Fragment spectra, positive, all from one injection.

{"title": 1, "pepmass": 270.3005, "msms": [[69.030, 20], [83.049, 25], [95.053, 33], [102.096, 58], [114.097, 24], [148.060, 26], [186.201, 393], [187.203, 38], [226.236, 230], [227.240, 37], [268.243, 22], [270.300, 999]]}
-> No confident match or formula. Elutes at 684 s.

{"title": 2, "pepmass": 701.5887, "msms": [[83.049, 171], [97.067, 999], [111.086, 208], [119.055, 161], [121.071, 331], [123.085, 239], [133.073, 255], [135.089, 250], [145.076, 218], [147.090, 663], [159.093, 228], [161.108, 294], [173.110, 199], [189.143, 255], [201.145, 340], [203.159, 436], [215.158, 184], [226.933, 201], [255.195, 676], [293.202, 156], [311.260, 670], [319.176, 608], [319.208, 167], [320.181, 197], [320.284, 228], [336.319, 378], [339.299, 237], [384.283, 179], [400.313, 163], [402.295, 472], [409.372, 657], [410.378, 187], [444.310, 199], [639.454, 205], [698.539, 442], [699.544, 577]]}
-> Fragments with one fitting formula: 145.076 C9H9N2+, 83.049 C5H7O+. Elutes at 637 s.

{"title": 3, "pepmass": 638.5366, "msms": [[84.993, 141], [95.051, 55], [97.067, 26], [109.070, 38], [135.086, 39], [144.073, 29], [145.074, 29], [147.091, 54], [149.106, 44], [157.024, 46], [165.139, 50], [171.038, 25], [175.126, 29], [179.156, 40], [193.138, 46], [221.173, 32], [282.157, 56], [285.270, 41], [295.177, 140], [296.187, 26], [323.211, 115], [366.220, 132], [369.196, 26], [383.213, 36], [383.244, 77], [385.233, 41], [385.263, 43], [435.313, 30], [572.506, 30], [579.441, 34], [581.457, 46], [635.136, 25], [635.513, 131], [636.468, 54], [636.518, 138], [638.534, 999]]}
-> Tentative composition C38H72NO6+. Another ion of the same compound would help confirm this. Elutes at 627 s.

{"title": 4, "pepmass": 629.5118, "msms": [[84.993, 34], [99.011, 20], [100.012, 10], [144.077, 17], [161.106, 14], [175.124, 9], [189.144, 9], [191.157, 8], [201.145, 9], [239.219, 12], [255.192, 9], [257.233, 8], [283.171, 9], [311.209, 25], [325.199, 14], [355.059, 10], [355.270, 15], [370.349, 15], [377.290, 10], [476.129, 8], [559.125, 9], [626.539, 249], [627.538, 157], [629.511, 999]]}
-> Likely inorganic or metal-containing ion. Elutes at 710 s.

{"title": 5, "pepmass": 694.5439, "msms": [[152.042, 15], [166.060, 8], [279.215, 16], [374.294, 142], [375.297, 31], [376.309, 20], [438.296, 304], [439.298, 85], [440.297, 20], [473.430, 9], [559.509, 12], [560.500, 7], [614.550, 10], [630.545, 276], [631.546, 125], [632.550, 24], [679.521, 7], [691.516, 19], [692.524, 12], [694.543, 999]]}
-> Likely inorganic or metal-containing ion. This scan alone may not settle the call. Elutes at 641 s.

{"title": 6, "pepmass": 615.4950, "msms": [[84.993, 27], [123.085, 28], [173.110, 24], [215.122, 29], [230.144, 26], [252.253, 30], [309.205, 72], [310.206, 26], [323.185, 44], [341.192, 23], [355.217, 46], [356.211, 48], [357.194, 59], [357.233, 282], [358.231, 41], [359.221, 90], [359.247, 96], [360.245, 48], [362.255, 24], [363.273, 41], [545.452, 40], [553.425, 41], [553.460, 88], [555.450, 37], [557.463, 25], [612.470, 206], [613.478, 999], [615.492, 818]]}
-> Candidate ion formulas, none certain: C34H67N2O7+ (49% of fragment height). Elutes at 637 s.

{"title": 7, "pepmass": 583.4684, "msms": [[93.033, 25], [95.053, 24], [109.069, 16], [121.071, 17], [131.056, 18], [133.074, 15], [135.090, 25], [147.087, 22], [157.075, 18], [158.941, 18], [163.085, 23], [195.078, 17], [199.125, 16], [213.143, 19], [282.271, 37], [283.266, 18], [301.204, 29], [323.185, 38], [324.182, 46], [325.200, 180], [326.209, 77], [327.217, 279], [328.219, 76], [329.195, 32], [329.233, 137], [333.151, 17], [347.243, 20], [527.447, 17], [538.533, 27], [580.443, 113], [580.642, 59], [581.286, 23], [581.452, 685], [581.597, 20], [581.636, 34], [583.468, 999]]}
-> Candidate ion formulas, none certain: C33H63N2O6+ (53% of fragment height). Elutes at 622 s.

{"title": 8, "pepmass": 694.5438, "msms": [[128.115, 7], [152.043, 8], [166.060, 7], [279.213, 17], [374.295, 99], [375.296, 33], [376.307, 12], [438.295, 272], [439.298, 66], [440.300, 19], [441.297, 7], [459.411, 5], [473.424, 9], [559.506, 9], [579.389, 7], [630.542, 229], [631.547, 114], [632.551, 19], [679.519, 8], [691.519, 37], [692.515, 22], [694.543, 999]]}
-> Likely inorganic or metal-containing ion. This scan alone may not settle the call. Elutes at 640 s.

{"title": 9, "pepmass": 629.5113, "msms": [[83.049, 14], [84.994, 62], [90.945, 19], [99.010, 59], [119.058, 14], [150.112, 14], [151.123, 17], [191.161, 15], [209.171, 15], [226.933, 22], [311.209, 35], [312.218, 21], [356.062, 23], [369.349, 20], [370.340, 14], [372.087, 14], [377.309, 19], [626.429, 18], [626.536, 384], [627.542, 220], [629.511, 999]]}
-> Likely inorganic or metal-containing ion. Elutes at 705 s.

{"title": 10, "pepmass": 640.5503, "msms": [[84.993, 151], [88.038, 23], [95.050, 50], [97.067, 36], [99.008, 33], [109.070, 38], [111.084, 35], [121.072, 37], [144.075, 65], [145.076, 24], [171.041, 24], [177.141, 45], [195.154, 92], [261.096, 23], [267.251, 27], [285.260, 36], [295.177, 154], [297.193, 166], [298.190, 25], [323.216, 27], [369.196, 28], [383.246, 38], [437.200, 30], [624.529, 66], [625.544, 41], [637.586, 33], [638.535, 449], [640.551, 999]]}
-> Fragments with one fitting formula: 171.041 C6H7N2O4+, 99.008 C4H3O3+. Elutes at 702 s.

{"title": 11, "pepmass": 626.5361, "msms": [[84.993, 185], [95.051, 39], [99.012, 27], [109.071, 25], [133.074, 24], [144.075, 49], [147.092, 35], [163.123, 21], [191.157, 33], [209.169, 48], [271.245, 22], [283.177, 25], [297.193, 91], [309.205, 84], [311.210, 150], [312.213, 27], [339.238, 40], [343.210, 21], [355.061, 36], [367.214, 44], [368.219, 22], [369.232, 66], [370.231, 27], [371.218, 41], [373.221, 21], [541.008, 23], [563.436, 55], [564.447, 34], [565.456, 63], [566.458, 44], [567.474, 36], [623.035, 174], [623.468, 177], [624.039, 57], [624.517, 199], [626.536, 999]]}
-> Fragments with one fitting formula: 163.123 C10H15N2+, 147.092 C9H11N2+. Elutes at 630 s.

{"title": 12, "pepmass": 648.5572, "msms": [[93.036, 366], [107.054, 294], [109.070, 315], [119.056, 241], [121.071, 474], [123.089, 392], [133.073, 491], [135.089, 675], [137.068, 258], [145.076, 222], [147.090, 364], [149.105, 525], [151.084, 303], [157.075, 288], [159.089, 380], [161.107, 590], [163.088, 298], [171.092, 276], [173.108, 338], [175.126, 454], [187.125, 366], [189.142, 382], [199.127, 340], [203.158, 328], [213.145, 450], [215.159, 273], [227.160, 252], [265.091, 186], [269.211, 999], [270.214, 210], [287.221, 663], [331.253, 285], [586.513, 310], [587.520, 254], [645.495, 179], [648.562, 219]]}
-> Candidate ion formulas, none certain: C40H74NO5+ (30% of fragment height). Fragments with one fitting formula: 171.092 C11H11N2+, 161.107 C10H13N2+, 145.076 C9H9N2+. Elutes at 653 s.

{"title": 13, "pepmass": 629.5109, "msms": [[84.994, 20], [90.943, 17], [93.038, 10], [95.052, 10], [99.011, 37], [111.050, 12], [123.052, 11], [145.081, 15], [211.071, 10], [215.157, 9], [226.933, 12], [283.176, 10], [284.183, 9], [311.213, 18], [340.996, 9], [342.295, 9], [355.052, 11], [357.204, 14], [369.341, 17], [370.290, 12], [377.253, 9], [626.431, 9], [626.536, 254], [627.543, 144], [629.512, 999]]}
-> Likely inorganic or metal-containing ion. Elutes at 706 s.

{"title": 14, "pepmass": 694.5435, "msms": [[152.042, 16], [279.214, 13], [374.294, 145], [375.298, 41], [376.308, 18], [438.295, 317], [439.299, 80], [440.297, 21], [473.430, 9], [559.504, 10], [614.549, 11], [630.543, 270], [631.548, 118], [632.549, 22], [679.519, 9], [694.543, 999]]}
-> Likely inorganic or metal-containing ion. This scan alone may not settle the call. Elutes at 643 s.

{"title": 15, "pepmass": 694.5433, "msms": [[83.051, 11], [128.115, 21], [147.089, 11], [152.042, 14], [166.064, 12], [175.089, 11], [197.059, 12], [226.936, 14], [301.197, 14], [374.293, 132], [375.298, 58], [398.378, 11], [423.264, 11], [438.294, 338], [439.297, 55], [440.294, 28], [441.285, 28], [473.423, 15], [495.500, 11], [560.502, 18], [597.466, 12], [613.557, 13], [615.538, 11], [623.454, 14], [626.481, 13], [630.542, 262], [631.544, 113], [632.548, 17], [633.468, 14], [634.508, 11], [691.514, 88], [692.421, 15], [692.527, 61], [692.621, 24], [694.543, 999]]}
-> Likely inorganic or metal-containing ion. This scan alone may not settle the call. Elutes at 638 s.

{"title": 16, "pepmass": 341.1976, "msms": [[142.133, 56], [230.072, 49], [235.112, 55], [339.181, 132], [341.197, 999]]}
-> Tentative composition C19H25N4O2+. Elutes at 677 s.

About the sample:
Source: Sarcophyton glaucum
Instrument: maXis
Run details: method: C18 reverse phase, ESI positive, maXis; latitude and longitude as deposited: 7.21 N, 134.38 E; extract: dichloromethane-methanol (1:1); strain: S. glaucum clade F; material: soft coral crude extract; setting: Neco Channel
Data set: Sarcophyton coral samples from Palau
